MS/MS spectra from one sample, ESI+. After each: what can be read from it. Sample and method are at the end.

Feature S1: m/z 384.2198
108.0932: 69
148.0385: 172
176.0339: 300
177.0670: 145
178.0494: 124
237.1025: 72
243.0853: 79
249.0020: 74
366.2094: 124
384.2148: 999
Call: Tentative composition C23H30NO4+. RT = 5.7 min

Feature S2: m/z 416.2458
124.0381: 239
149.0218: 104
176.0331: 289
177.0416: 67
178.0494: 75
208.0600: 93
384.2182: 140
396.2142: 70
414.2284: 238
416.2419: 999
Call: Tentative composition C24H34NO5+. (p = 0.83). RT = 5.6 min.
Candidates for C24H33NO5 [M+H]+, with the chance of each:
  COC1NC(=O)c2cc(O)c3c(c21)OC12CCC(O)C(C)(C)C1CCC(C)C2(C)C3, p=0.29
  CJ-16, COC12C=C(C(=O)C3C(C)C(C)=CC4(C)CC(C)CCC34)C(=O)N1CCC2C(=O)O, p=0.06
  something else, p=0.65
Peak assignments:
  124.0381 C6H6NO2+
  176.0331 C9H6NO3+
  177.0416 C9H7NO3+•
  178.0494 C9H8NO3+
  208.0600 C10H10NO4+
  384.2182 C23H30NO4+ loss of CH4O
  416.2419 C24H34NO5+ precursor

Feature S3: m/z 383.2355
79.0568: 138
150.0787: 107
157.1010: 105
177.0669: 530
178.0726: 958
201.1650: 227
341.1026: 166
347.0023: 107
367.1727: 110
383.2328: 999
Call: The ion is C23H31N2O3+. A better scan would help confirm this. RT = 5.2 min

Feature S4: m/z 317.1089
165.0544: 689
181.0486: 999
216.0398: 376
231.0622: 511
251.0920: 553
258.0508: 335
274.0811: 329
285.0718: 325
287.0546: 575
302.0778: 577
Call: No confident formula. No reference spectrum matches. RT = 5.5 min

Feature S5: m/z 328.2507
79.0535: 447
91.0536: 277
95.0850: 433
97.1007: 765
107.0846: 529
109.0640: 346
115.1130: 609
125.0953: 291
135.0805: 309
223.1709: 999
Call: Likely formula C18H30O4 ([M+NH4]+, ion C18H34NO4+). (p = 0.75). RT = 5.7 min.
Peak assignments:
  79.0535 C6H7+
  91.0536 C7H7+
  95.0850 C7H11+
  97.1007 C7H13+
  107.0846 C8H11+
  109.0640 C7H9O+
  125.0953 C8H13O+
  135.0805 C9H11O+

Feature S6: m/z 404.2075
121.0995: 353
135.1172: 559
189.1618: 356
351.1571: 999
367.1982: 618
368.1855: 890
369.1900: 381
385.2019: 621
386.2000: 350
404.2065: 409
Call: Tentative composition C22H30NO6+. A better scan would help confirm this. RT = 5.6 min

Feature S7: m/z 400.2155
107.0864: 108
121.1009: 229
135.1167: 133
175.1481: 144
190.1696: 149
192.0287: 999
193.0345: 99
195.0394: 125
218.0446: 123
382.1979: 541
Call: Tentative composition C23H30NO5+. (p = 0.71). RT = 5.3 min.
Candidates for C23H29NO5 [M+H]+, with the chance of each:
  Chartarlactam A, CC1CCC2C(C)(C)C(O)CCC2(C)C12Cc1c(O)cc3c(c1O2)C(=O)NC3=O, p=0.20
  Spirodihydrobenzofuranlactam V, CC1CCC2C(C)(C)C(O)CCC2(C)C12Cc1c(cc3c(c1O)C(=O)N=C3O)O2, p=0.06
  something else, p=0.74
Peak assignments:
  107.0864 C8H11+
  121.1009 C9H13+
  135.1167 C10H15+
  175.1481 C13H19+
  192.0287 C9H6NO4+
  218.0446 C11H8NO4+
  382.1979 C23H28NO4+ loss of H2O

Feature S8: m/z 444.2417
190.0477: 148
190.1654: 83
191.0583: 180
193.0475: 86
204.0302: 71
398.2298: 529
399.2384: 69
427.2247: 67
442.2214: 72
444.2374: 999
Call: Tentative composition C25H34NO6+. (p = 0.63). RT = 5.7 min.
Peak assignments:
  191.0583 C10H9NO3+•
  398.2298 C24H32NO4+ loss of CH2O2
  399.2384 C24H33NO4+•
  444.2374 C25H34NO6+ precursor

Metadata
Species: Stachybotrys
Instrument: Xevo G2 Q-Tof
Study design: Saprobic Stachybotrys fungi isolated from semi-arid regions of Brazil were cultured with different additives, likely to induce spirolactam/spirolactone metabolites. Each treatment has a matching blank (medium) sample.
Data set: Stachybotrys at
